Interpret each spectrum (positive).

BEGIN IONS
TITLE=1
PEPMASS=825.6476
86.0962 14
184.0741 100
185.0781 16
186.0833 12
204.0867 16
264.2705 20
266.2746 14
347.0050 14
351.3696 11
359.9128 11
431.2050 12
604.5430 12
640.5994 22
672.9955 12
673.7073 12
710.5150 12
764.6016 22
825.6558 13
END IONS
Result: Ion formula probably C47H90N2O7P+. Observed at 495 s.
Peaks:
  86.0962 = C5H12N+
  351.3696 = C23H47N2+
  604.5430 = C35H75NO4P+
  640.5994 = C43H78NO2+
  710.5150 = C40H73NO7P+

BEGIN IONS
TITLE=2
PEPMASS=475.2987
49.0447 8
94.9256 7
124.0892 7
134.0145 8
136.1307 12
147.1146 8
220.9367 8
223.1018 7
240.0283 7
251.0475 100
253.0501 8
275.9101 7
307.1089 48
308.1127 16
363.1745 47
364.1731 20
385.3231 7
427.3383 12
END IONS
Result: Ion formula probably C28H44O4P+. Observed at 497 s.

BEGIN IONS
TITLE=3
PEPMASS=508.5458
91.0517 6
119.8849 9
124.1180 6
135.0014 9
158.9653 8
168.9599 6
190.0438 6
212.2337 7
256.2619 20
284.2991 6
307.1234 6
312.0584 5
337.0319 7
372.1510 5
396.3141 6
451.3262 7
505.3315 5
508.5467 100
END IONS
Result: Ion formula probably C34H70NO+. This scan alone may not settle the call. Observed at 500 s.

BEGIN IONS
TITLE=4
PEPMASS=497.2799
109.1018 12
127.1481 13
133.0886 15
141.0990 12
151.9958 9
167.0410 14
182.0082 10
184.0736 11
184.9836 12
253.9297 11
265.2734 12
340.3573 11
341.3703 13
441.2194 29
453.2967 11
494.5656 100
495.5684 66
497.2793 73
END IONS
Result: Ion formula probably C30H38N2NaO3+. Another ion of the same compound would help confirm this. Some main peaks are unassigned, so the spectrum may be mixed. Observed at 500 s.

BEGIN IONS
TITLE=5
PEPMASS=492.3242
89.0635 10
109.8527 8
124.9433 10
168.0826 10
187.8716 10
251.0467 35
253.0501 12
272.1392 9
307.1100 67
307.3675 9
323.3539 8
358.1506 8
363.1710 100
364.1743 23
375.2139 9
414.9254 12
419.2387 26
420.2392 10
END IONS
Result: Ion formula probably C30H42N3O3+. This scan alone may not settle the call. Observed at 502 s.

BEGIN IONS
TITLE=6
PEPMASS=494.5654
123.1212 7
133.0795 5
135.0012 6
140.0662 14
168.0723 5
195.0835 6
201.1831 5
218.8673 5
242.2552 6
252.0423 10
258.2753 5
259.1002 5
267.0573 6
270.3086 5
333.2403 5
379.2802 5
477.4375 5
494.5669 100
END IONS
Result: Ion formula probably C34H72N+. Observed at 515 s.

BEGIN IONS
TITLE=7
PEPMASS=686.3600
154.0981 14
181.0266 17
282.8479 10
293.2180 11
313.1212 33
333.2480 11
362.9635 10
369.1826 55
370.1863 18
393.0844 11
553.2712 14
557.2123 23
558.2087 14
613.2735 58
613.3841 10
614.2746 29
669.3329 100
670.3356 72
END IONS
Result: Likely formula C34H54O9P2 ([M+NH4]+, ion C34H58NO9P2+). This scan alone may not settle the call. Estimated probability 0.72. Observed at 517 s.
Peaks:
  393.0844 = C15H23O8P2+
  669.3329 = C34H55O9P2+

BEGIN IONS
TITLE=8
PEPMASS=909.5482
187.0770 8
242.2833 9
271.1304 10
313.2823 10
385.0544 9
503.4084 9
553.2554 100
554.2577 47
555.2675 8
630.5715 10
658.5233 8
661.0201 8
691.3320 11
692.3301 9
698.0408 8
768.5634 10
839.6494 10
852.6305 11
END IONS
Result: A weak lead: PI 38:4, C47H83O13P, [M+Na]+. This scan alone may not settle the call. Estimated probability 0.69. Observed at 517 s.

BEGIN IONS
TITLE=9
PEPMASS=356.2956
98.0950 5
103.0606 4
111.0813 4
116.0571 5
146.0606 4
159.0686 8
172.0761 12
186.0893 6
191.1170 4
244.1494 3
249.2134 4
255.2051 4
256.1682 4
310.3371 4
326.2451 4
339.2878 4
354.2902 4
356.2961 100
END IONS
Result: Ion formula probably C24H38NO+. This scan alone may not settle the call. Observed at 522 s.

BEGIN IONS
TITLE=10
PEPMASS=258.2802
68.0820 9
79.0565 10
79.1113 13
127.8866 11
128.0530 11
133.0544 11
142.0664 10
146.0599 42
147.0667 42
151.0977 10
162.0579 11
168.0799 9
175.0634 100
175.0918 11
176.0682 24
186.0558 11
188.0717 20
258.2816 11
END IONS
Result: Formula: undetermined. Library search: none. Observed at 529 s.

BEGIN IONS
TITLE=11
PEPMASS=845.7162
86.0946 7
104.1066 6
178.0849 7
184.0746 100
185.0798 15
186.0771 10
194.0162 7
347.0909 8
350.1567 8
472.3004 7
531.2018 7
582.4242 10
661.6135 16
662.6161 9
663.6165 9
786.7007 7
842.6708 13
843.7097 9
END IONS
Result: A weak lead: PC O-40:2, C48H94NO7P, [M+NH4]+. This scan alone may not settle the call. Estimated probability 0.68. Observed at 534 s.
Peaks:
  104.1066 = C5H14NO+
  178.0849 = C10H12NO2+
  184.0746 = C12H10NO+
  661.6135 = C43H81O4+

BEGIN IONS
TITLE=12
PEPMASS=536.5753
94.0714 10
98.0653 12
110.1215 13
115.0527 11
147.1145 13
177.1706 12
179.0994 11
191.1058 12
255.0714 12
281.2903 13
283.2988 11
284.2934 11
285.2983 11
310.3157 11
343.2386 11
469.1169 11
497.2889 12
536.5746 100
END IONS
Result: Ion formula probably C36H74NO+. This scan alone may not settle the call. Some main peaks are unassigned, so the spectrum may be mixed. Observed at 541 s.

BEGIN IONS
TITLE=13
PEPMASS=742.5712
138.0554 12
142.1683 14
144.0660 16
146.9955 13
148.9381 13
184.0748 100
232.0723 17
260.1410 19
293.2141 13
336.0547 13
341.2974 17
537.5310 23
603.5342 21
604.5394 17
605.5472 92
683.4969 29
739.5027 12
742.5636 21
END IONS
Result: A weak lead: PC O-34:2;O, C42H82NO8P, [M+H-H2O]+. Estimated probability 0.57. Observed at 544 s.
Peaks:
  138.0554 = C7H8NO2+
  144.0660 = C6H10NO3+
  184.0748 = C12H10NO+
  232.0723 = C9H15NO4P+
  603.5342 = C39H71O4+
  604.5394 = C35H75NO4P+
  605.5472 = C39H73O4+
  683.4969 = C39H72O7P+
  742.5636 = precursor

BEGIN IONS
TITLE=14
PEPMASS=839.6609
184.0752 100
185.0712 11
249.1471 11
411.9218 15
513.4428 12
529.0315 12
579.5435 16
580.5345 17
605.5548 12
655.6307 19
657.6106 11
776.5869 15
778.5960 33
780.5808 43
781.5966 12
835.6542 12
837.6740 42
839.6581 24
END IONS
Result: Ion formula probably C48H92N2O7P+. This scan alone may not settle the call. Estimated probability 0.79. Observed at 553 s.
Peaks:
  184.0752 = C12H10NO+
  249.1471 = C15H21O3+
  776.5869 = C46H83NO6P+
  780.5808 = C45H83NO7P+
  839.6581 = precursor

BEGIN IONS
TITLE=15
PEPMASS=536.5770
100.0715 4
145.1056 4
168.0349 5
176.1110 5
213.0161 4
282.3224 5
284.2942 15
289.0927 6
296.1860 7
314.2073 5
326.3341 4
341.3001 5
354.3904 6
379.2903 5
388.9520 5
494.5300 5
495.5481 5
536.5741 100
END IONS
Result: Ion formula probably C36H74NO+. Observed at 567 s.

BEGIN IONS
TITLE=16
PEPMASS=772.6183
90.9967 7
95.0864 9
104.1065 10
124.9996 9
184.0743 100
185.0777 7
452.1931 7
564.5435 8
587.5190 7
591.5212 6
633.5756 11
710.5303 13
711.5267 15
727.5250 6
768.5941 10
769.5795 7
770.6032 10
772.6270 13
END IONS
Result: Likely the lipid PC O-36:2 (C44H86NO7P, [M+H]+). Estimated probability 0.76. Observed at 578 s.
Peaks:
  95.0864 = C7H11+
  104.1065 = C5H14NO+
  124.9996 = C2H6O4P+
  772.6270 = precursor

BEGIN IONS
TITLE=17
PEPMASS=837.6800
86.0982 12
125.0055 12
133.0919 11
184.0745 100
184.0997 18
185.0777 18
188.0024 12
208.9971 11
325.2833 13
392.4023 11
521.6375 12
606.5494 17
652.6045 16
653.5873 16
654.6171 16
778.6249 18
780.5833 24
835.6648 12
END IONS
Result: Ion formula probably C47H95N2NaO6P+. Another ion of the same compound would help confirm this. Estimated probability 0.61. Observed at 582 s.
Peaks:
  184.0745 = C12H10NO+

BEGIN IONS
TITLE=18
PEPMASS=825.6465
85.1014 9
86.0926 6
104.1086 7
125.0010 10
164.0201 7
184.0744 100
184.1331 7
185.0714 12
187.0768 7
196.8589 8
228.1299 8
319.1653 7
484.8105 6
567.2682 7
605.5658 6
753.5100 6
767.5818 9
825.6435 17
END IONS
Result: Ion formula probably C47H90N2O7P+. Estimated probability 0.79. Observed at 582 s.
Peaks:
  85.1014 = C6H13+
  184.0744 = C12H10NO+
  184.1331 = C10H18NO2+
  605.5658 = C36H78O4P+
  825.6435 = precursor

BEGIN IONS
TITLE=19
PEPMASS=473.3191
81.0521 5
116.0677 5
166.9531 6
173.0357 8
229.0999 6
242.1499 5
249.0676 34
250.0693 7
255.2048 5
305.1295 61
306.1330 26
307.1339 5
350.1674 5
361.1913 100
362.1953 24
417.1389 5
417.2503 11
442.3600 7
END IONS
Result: Likely formula C29H45O3P ([M+H]+, ion C29H46O3P+). Estimated probability 0.89. Observed at 587 s.
Candidates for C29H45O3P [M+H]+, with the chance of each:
  CC(C)(C)c1ccc(OP(C)(=O)Oc2ccc(C(C)(C)C)cc2C(C)(C)C)c(C(C)(C)C)c1: 25%
  bis(2,4-ditert-butylphenyl) methyl phosphite, COP(Oc1ccc(C(C)(C)C)cc1C(C)(C)C)Oc1ccc(C(C)(C)C)cc1C(C)(C)C: 14%
  Cc1cc(C(C)(C)C)c(OP(O)Oc2ccc(C(C)(C)C)cc2C(C)(C)C)c(C(C)(C)C)c1: 11%
  other: 50%
Peaks:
  173.0357 = C7H10O3P+
  305.1295 = C17H22O3P+
  361.1913 = C21H30O3P+
  417.2503 = C25H38O3P+

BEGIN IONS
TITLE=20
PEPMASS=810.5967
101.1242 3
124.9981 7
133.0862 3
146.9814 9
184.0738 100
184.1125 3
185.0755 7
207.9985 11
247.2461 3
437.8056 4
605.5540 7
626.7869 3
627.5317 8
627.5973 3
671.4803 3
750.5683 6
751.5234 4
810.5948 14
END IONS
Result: Likely the lipid PC 38:4 (C46H84NO8P, [M+H]+). Estimated probability 0.77. Observed at 600 s.
Peaks:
  124.9981 = C2H6O4P+
  207.9985 = C5H7NO6P+
  627.5317 = C41H71O4+
  751.5234 = C43H76O8P+
  810.5948 = precursor

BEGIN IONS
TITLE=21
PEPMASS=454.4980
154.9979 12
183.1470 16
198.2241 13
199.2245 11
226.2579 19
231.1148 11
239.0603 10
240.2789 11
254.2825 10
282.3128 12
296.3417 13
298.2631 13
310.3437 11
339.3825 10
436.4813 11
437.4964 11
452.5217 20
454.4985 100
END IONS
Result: Ion formula probably C30H64NO+. This scan alone may not settle the call. Observed at 607 s.

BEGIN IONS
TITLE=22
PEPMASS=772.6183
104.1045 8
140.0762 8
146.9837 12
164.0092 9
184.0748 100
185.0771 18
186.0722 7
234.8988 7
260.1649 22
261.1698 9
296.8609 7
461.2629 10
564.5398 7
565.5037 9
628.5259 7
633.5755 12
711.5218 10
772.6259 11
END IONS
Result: Likely the lipid PC O-36:2 (C44H86NO7P, [M+H]+). Estimated probability 0.75. Observed at 609 s.
Peaks:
  146.9837 = C4H4O4P+
  164.0092 = C4H7NO4P+
  184.0748 = C12H10NO+
  260.1649 = C16H22NO2+
  461.2629 = C23H42O7P+
  772.6259 = precursor

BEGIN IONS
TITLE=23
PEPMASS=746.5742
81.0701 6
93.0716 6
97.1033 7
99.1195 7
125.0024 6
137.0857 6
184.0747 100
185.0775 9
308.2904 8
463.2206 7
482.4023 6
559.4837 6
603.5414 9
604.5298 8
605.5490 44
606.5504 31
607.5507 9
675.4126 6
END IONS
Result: Ion formula probably C41H81NO8P+. Likely class: Glycerophospholipids. Estimated probability 0.87. Observed at 611 s.
Peaks:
  81.0701 = C6H9+
  184.0747 = C12H10NO+
  559.4837 = C33H68O4P+
  604.5298 = C38H70NO4+
  605.5490 = C39H73O4+

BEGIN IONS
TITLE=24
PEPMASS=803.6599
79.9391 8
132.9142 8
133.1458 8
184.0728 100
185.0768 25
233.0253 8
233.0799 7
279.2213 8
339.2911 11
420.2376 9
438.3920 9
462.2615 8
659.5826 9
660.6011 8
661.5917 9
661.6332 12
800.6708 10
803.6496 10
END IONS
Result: Ion formula probably C45H92N2O7P+. Observed at 624 s.
Peaks:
  184.0728 = C5H15NO4P+
  233.0799 = C13H13O4+
  438.3920 = C27H52NO3+
  660.6011 = C39H83NO4P+

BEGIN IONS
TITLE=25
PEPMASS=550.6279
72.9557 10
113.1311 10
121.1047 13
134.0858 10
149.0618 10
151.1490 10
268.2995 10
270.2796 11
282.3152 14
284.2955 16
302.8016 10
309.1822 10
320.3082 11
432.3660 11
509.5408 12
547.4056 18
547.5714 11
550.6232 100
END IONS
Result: Ion formula probably C38H80N+. This scan alone may not settle the call. Observed at 625 s.

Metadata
Source given for the study: Homo sapiens
MS platform: maXis
Study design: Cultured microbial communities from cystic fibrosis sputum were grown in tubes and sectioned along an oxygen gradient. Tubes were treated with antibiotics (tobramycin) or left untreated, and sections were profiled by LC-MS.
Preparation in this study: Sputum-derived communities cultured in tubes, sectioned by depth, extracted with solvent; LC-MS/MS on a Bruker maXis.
Run details: material: sputum culture section; treatment: untreated
Data set: 3D WinCF Tubes
